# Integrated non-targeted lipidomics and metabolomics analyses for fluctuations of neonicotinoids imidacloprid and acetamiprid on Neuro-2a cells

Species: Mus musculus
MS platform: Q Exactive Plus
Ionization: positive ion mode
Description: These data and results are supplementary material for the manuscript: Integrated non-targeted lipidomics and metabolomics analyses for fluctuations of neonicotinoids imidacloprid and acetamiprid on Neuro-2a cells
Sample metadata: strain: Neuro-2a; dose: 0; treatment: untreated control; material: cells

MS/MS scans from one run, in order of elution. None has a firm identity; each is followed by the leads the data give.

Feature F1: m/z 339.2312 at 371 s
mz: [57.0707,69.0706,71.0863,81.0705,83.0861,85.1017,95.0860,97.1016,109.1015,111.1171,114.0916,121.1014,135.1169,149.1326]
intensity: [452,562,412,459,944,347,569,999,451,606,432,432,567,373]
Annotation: Small ions: 149.1326 C11H17+, 135.1169 C10H15+, 121.1014 C9H13+, 114.0916 C6H12NO+, 111.1171 C8H15+, 109.1015 C8H13+, 97.1016 C7H13+, 95.0860 C7H11+, 85.1017 C6H13+, 83.0861 C6H11+, 81.0705 C6H9+, 71.0863 C5H11+, 69.0706 C5H9+, 57.0707 C4H9+.

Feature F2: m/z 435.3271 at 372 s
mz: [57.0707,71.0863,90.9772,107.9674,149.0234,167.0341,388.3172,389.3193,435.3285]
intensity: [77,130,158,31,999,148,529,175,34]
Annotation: Small ions: 71.0863 C5H11+, 57.0707 C4H9+.

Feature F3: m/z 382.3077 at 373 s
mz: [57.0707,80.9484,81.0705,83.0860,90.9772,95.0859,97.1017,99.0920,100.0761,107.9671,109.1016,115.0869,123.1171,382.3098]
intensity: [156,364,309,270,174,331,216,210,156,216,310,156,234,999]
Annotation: Likely formula C24H41NO ([M+Na]+, ion C24H41NNaO+). Class: Fatty Acyls. Another ion of the same compound would help confirm this. (p = 0.90).
Assigned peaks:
- 57.0707 = C4H9+
- 81.0705 = C6H9+
- 83.0860 = C6H11+
- 95.0859 = C7H11+
- 97.1017 = C7H13+
- 100.0761 = C5H10NO+
- 109.1016 = C8H13+
- 382.3098 = C24H41NNaO+ (precursor)

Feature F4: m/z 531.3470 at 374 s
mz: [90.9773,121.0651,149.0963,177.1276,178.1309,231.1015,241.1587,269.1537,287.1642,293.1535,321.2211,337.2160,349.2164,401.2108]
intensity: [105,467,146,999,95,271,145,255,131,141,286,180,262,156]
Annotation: Candidate ion formulas, none certain: C35H47O4+ (89% of fragment height). Assuming C35H47O4+: fragments: 401.2108 C27H29O3+, 349.2164 C24H29O2+, 337.2160 C23H29O2+, 321.2211 C23H29O+, 293.1535 C20H21O2+, 287.1642 C18H23O3+, 269.1537 C18H21O2+, 241.1587 C17H21O+, 231.1015 C14H15O3+, 177.1276 C12H17O+, 149.0963 C10H13O+, 121.0651 C8H9O+.

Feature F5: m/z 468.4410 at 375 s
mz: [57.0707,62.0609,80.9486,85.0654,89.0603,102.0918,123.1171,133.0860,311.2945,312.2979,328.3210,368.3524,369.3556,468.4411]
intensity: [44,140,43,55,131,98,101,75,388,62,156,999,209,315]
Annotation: [M+H]+ of C29H57NO3; a weak lead is CCCCCCCCCCCCCCCCCC(=O)OCCN1C(C)(C)CC(O)CC1(C)C or something close to it. (p = 0.70).
Possible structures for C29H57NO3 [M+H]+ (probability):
- CCCCCCCCCCCCCCCCCC(=O)OCCN1C(C)(C)CC(O)CC1(C)C 0.70
- not listed 0.30
Assigned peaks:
- 57.0707 = C4H9+
- 62.0609 = C2H8NO+
- 85.0654 = C5H9O+
- 102.0918 = C5H12NO+
- 311.2945 = C20H39O2+
- 328.3210 = C20H42NO2+
- 368.3524 = C23H46NO2+
- 468.4411 = C29H58NO3+ (precursor)

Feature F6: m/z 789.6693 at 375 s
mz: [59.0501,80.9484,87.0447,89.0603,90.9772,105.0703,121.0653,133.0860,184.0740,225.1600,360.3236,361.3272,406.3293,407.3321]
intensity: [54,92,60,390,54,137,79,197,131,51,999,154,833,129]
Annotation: Small ions: 121.0653 C8H9O+, 105.0703 C8H9+, 89.0603 C4H9O2+, 87.0447 C4H7O2+, 59.0501 C3H7O+.

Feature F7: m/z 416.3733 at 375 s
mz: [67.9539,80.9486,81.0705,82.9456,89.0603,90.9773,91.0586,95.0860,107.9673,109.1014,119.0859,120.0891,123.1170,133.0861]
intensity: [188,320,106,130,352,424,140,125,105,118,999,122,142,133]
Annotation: Ion formula probably C24H50NO4+. (p = 0.71).
Assigned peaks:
- 81.0705 = C6H9+
- 95.0860 = C7H11+
- 109.1014 = C8H13+
- 119.0859 = C9H11+

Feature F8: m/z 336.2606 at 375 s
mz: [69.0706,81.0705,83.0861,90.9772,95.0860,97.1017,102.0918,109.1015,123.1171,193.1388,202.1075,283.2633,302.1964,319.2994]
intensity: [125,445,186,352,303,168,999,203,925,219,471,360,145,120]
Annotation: Small ions: 109.1015 C8H13+, 102.0918 C5H12NO+, 97.1017 C7H13+, 95.0860 C7H11+, 83.0861 C6H11+, 81.0705 C6H9+, 69.0706 C5H9+.

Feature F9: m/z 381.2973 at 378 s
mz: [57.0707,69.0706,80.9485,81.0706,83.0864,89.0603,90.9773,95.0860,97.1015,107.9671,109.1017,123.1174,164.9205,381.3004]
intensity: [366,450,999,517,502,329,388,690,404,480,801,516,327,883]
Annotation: Ion formula probably C21H42NaO4+. (p = 0.87).
Assigned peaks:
- 57.0707 = C4H9+
- 69.0706 = C5H9+
- 81.0706 = C6H9+
- 83.0864 = C6H11+
- 95.0860 = C7H11+
- 97.1015 = C7H13+
- 109.1017 = C8H13+
- 381.3004 = C21H42NaO4+ (precursor)

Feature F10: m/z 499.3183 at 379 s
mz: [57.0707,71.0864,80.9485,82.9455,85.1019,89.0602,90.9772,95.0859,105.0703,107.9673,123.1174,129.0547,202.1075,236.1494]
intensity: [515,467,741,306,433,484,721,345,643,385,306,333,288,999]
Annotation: Ion formula probably C29H48KO4+. (p = 0.70).
Assigned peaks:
- 57.0707 = C4H9+
- 71.0864 = C5H11+
- 85.1019 = C6H13+
- 95.0859 = C7H11+
- 105.0703 = C8H9+
- 129.0547 = C6H9O3+

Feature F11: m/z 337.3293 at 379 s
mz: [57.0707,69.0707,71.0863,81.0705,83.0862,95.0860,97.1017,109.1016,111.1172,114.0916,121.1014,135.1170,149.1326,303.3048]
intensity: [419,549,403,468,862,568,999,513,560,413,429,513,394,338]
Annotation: Ion formula probably C22H42NO+. What was isolated is the M+1 isotope of that ion. (p = 0.67)

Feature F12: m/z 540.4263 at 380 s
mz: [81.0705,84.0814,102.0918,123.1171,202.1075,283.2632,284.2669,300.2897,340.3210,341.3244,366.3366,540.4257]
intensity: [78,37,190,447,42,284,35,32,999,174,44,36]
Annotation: Likely formula C31H57NO6 ([M+H]+, ion C31H58NO6+). Class: Fatty Acyls. (p = 0.80).
Possible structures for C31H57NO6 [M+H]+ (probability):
- CCCCCCCCCCCCCCCC(=O)OCCN1C(C)(C)CC(OC(=O)CCC(=O)O)CC1(C)C (in silico) 0.23
- not listed 0.77
Assigned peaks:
- 81.0705 = C6H9+
- 102.0918 = C5H12NO+
- 202.1075 = C9H16NO4+
- 283.2632 = C18H35O2+
- 340.3210 = C21H42NO2+
- 366.3366 = C23H44NO2+
- 540.4257 = C31H58NO6+ (precursor)

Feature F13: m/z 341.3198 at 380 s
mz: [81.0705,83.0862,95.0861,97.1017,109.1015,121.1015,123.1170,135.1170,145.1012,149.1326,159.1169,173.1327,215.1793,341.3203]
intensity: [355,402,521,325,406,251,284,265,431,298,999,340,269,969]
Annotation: Ion formula probably C25H41+. (p = 0.76).
Possible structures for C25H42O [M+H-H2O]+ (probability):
- Nymphayol, CCCCC(C)C1CCC2C3CC=C4CC(O)CCC4(C)C3CCC12C 0.37
- CC(C)CCC(C)C1CCC2C3CC=C4CC(O)CCC4C3CCC12C 0.08
- CC(C)CC(C)C1CCC2C3CC=C4CC(O)CCC4(C)C3CCC12C 0.06
- not listed 0.49
Assigned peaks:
- 81.0705 = C6H9+
- 83.0862 = C6H11+
- 95.0861 = C7H11+
- 97.1017 = C7H13+
- 109.1015 = C8H13+
- 121.1015 = C9H13+
- 135.1170 = C10H15+
- 145.1012 = C11H13+
- 149.1326 = C11H17+
- 159.1169 = C12H15+
- 173.1327 = C13H17+
- 215.1793 = C16H23+
- 341.3203 = C25H41+ (precursor)

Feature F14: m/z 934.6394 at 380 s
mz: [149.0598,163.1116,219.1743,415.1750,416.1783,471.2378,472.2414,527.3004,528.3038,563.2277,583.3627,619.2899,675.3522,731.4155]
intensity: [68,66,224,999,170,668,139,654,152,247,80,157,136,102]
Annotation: Likely CC(C)(C)c1cc(CCC(=O)OCC(CO)(COC(=O)CCc2cc(C(C)(C)C)c(O)c(C(C)(C)C)c2)COC(=O)CCc2cc(C(C)(C)C)c(O)c(C(C)(C)C)c2)cc(C(C)(C)C)c1O (C56H84O10, [M+NH4]+). (p = 0.74).
Possible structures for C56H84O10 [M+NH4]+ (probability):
- CC(C)(C)c1cc(CCC(=O)OCC(CO)(COC(=O)CCc2cc(C(C)(C)C)c(O)c(C(C)(C)C)c2)COC(=O)CCc2cc(C(C)(C)C)c(O)c(C(C)(C)C)c2)cc(C(C)(C)C)c1O 0.74
- not listed 0.26
Assigned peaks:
- 149.0598 = C9H9O2+
- 163.1116 = C11H15O+
- 219.1743 = C15H23O+ (piece *Cc1cc(C(C)(C)C)c(O)c(C(C)(C)C)c1)
- 415.1750 = C23H27O7+
- 471.2378 = C27H35O7+
- 527.3004 = C31H43O7+
- 583.3627 = C35H51O7+

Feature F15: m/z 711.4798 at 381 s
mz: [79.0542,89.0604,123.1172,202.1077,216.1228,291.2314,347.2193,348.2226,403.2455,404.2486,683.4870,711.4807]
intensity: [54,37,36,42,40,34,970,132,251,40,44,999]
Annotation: Ion formula probably C41H68NaO8+. (p = 0.66).
Assigned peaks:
- 79.0542 = C6H7+
- 347.2193 = C19H32NaO4+
- 403.2455 = C22H36NaO5+
- 683.4870 = C40H68NaO7+ (CO lost)
- 711.4807 = C41H68NaO8+ (precursor)

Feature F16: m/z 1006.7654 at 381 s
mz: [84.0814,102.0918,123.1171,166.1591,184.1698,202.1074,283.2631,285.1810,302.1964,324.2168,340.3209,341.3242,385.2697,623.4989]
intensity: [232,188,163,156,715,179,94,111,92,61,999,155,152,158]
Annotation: Small ions: 166.1591 C11H20N+, 102.0918 C5H12NO+, 84.0814 C5H10N+.

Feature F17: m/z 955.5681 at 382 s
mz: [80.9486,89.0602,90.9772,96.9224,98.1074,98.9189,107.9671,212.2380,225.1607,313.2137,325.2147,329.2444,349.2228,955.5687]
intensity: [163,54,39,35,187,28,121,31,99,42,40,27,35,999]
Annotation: Ion formula probably C56H84KO10+. Another ion of the same compound would help confirm this.

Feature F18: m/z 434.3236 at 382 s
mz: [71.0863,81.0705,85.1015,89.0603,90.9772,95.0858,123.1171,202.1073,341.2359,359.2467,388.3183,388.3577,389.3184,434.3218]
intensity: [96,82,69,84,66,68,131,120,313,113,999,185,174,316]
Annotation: Mass differences fit CH2O2 to 388.3183. Small ions: 95.0858 C7H11+, 89.0603 C4H9O2+, 85.1015 C6H13+, 81.0705 C6H9+, 71.0863 C5H11+.

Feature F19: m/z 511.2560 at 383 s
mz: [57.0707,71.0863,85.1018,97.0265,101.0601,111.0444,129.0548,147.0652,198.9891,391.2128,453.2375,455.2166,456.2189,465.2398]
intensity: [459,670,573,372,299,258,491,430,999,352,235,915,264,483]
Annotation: Small ions: 129.0548 C6H9O3+, 111.0444 C6H7O2+, 101.0601 C5H9O2+, 85.1018 C6H13+, 71.0863 C5H11+, 57.0707 C4H9+.

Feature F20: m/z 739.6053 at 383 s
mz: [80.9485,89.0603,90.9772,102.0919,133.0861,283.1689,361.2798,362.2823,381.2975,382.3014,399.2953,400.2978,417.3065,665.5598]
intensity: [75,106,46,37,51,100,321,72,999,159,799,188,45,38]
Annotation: Ion formula C42H84NaO8+; adduct and structure open.

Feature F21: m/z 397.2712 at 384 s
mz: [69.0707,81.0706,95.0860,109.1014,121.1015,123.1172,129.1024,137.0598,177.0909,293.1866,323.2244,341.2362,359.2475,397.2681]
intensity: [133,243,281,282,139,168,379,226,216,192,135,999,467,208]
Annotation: Small ions: 121.1015 C9H13+, 109.1014 C8H13+, 95.0860 C7H11+, 81.0706 C6H9+, 69.0707 C5H9+.

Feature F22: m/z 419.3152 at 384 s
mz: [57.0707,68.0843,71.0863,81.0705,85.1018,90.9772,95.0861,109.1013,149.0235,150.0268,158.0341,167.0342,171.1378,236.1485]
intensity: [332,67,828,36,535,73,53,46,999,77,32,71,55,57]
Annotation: Candidate ion formulas, none certain: C26H43O4+ (79% of fragment height). Assuming C26H43O4+: assigned ions: 171.1378 C10H19O2+, 167.0342 C8H7O4+, 149.0235 C8H5O3+, 109.1013 C8H13+, 95.0861 C7H11+, 85.1018 C6H13+, 71.0863 C5H11+, 57.0707 C4H9+. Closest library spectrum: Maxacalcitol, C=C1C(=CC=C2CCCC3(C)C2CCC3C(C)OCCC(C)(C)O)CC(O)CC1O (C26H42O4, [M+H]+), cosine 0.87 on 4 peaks; too weak to name it. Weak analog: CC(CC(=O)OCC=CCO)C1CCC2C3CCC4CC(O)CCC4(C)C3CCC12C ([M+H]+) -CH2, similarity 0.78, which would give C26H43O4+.

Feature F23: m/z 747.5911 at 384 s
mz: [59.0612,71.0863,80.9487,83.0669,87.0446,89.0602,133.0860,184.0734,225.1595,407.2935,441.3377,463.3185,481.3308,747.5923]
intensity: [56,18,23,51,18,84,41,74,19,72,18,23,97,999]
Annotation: Small ions: 89.0602 C4H9O2+, 87.0446 C4H7O2+, 71.0863 C5H11+, 59.0612 C2H7N2+.

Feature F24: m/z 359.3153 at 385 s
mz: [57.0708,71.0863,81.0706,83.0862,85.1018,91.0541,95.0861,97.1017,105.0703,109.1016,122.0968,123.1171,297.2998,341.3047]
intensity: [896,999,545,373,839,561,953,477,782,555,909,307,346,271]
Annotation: Probably MG 18:0, C21H42O4, as [M+H]+. (p = 0.83).
Assigned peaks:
- 57.0708 = C4H9+
- 71.0863 = C5H11+
- 81.0706 = C6H9+
- 83.0862 = C6H11+
- 85.1018 = C6H13+
- 91.0541 = C7H7+
- 95.0861 = C7H11+
- 97.1017 = C7H13+
- 105.0703 = C8H9+
- 109.1016 = C8H13+
- 341.3047 = C21H41O3+ (H2O lost)

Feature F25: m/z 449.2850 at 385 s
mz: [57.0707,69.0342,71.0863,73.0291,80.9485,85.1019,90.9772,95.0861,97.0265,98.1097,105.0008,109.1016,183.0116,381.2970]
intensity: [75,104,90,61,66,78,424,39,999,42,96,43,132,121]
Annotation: Small ions: 85.1019 C6H13+, 73.0291 C3H5O2+, 71.0863 C5H11+, 69.0342 C4H5O+, 57.0707 C4H9+.

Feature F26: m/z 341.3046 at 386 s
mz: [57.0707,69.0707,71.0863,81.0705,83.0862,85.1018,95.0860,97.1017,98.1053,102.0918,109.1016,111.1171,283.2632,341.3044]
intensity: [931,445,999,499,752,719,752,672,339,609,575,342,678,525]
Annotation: Small ions: 111.1171 C8H15+, 109.1016 C8H13+, 102.0918 C5H12NO+, 97.1017 C7H13+, 95.0860 C7H11+, 85.1018 C6H13+, 83.0862 C6H11+, 81.0705 C6H9+, 71.0863 C5H11+, 69.0707 C5H9+, 57.0707 C4H9+.

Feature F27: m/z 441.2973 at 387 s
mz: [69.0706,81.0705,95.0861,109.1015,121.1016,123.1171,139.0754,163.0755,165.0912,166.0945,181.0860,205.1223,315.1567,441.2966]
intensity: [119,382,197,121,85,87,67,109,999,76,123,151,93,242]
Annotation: Likely formula C26H42O4 ([M+Na]+, ion C26H42NaO4+). (p = 0.77).
Assigned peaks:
- 69.0706 = C5H9+
- 81.0705 = C6H9+
- 95.0861 = C7H11+
- 109.1015 = C8H13+
- 121.1016 = C9H13+
- 139.0754 = C8H11O2+
- 163.0755 = C10H11O2+
- 165.0912 = C10H13O2+
- 181.0860 = C10H13O3+
- 205.1223 = C13H17O2+
- 315.1567 = C17H24NaO4+
- 441.2966 = C26H42NaO4+ (precursor)

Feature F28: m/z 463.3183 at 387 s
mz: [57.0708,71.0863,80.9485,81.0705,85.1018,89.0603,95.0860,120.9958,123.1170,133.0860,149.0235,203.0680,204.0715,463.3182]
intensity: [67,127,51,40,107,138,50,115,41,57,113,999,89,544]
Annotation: Likely formula C29H44O3 ([M+Na]+, ion C29H44NaO3+). (p = 0.78).
Assigned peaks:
- 57.0708 = C4H9+
- 71.0863 = C5H11+
- 81.0705 = C6H9+
- 85.1018 = C6H13+
- 95.0860 = C7H11+
- 149.0235 = C8H5O3+
- 203.0680 = C10H12NaO3+
- 463.3182 = C29H44NaO3+ (precursor)

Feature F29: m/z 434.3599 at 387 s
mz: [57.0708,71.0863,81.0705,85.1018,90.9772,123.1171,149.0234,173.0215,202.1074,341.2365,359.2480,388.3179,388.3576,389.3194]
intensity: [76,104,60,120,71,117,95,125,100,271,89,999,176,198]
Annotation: Small ions: 85.1018 C6H13+, 81.0705 C6H9+, 71.0863 C5H11+. Candidate ion formulas, none certain: C22H48N3O5+ (56% of fragment height).
